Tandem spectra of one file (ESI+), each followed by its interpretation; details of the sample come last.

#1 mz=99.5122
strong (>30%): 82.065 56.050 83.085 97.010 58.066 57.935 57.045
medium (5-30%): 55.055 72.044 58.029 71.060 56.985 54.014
No annotation. Retention time: 15.4 min.

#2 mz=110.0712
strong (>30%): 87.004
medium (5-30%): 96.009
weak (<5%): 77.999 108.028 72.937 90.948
Ion formula probably C5H8N3+. A better scan would help confirm this. Some main peaks are unassigned, so the spectrum may be mixed. Retention time: 15.4 min.

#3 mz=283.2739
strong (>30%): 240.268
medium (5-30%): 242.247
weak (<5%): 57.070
Ion C17H35N2O+, likely [M+H]+ of C17H34N2O; structure open. Retention time: 15.5 min.
Candidates for C17H34N2O [M+H]+, with the chance of each: [(Z)-hexadec-7-enyl]urea, CCCCCCCCC=CCCCCCCNC(N)=O (0.10); hexadecylideneurea, CCCCCCCCCCCCCCCC=NC(N)=O (0.04); CCCC(C)C1NC(=O)NC(C)C(C(C)C)C1C(C)C (0.03); other (0.83)
Annotated peaks: 242.247 = C15H32NO+; 240.268 = C16H34N+

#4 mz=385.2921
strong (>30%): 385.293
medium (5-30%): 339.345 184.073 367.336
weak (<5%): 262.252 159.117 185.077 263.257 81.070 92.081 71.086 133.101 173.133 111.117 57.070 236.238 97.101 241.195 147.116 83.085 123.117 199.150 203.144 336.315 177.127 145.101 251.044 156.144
Fragments with one fitting formula: 173.133 C13H17+, 159.117 C12H15+, 133.101 C10H13+, 111.117 C8H15+, 81.070 C6H9+, 71.086 C5H11+. Retention time: 15.7 min.

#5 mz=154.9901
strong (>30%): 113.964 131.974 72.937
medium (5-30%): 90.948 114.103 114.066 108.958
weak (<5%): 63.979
Likely inorganic or metal-containing ion. Retention time: 15.4 min.

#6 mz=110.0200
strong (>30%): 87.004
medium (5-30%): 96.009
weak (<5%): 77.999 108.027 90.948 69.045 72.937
Reads as magnesium adduct ion (MgC2H4N3O+). Retention time: 15.7 min.

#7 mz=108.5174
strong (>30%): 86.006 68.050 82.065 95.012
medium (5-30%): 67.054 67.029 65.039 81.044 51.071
No annotation. Retention time: 15.5 min.

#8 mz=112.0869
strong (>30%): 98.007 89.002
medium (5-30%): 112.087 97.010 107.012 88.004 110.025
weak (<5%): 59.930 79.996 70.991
Ion C5H10N3+, likely [M+H]+ of C5H9N3; structure open. Some main peaks are unassigned, so the spectrum may be mixed. Retention time: 15.4 min.

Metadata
Organism: Homo sapiens
Material: vaginal fluid
Method: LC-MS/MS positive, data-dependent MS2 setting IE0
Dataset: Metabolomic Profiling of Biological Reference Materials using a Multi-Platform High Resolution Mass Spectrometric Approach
